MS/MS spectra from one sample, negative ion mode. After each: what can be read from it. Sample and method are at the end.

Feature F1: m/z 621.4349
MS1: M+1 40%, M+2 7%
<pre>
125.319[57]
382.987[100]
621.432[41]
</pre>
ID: Best ion formula, uncertain: C36H61O8-. A better scan would help confirm this. Some main peaks are unassigned, so the spectrum may be mixed. RT 204 s. Collision energy 20.

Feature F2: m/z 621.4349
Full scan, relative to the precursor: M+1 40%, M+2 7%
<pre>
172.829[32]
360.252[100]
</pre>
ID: Best ion formula, uncertain: C36H61O8-. A better scan would help confirm this. Confidence 0.88. RT 204 s. Collision energy 20.

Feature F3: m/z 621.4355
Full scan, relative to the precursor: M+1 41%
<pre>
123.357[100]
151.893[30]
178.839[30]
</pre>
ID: Best ion formula, uncertain: C36H61O8-. A better scan would help confirm this. Some main peaks are unassigned, so the spectrum may be mixed. RT 205 s. Collision energy 20.

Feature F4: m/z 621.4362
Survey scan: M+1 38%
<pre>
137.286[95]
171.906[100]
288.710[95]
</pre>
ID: Best ion formula, uncertain: C36H61O8-. A better scan would help confirm this. Some main peaks are unassigned, so the spectrum may be mixed. RT 205 s. Collision energy 20.

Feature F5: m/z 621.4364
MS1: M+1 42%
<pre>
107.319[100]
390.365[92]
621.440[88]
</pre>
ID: Best ion formula, uncertain: C36H61O8-. A better scan would help confirm this. Some main peaks are unassigned, so the spectrum may be mixed. RT 206 s. Collision energy 20.

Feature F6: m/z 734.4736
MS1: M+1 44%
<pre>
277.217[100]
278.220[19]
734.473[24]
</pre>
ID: Probably PE 36:6, C41H70NO8P, as [M-H]-. Confidence 0.87. RT 218 s. Collision energy 20.
Peak assignments: m/z 734.473 C41H69NO8P- (precursor); m/z 277.217 C18H29O2-

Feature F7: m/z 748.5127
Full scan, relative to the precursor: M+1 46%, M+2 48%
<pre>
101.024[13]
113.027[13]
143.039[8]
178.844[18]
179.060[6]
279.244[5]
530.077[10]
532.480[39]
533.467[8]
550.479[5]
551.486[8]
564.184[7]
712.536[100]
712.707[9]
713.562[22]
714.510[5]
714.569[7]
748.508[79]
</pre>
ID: Probably HexCer 34:2;O3, C40H75NO9, as [M+Cl]-. This ion alone may not settle the call. Confidence 0.74. RT 226 s. Collision energy 20.
Peak assignments: m/z 748.508 C40H75ClNO9- (precursor); m/z 712.536 C40H74NO9-; m/z 551.486 C38H63O2-; m/z 550.479 C35H65ClNO-; m/z 101.024 C4H5O3-

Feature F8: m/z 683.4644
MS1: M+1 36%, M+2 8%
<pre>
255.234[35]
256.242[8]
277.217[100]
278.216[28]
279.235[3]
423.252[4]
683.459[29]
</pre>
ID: Likely formula C38H69O8P ([M-H]-, ion C38H68O8P-). Confidence 0.96. RT 230 s. Collision energy 20.
Possible structures for C38H69O8P [M-H]- (probability): CCC=CCC=CCC=CCCCCCCCC(=O)OC(COC(=O)CCCCCCCCCCCCCCC)COP(=O)(O)OC, p=0.28; CCC=CCC=CCC=CCCCCCCCC(=O)OCC(COP(=O)(O)OC)OC(=O)CCCCCCCCCCCCCCC (in silico), p=0.04; not listed, p=0.68
Peak assignments: m/z 683.459 C38H68O8P- (precursor); m/z 423.252 C20H40O7P-; m/z 277.217 C18H29O2-; m/z 255.234 C16H31O2-

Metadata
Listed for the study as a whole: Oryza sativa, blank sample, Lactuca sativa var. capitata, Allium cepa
Acquired on: Waters Xevo G2 Q-Tof
Sample metadata: tissue: pericarp; organism: Citrullus lanatus subsp. Vulgaris
Project: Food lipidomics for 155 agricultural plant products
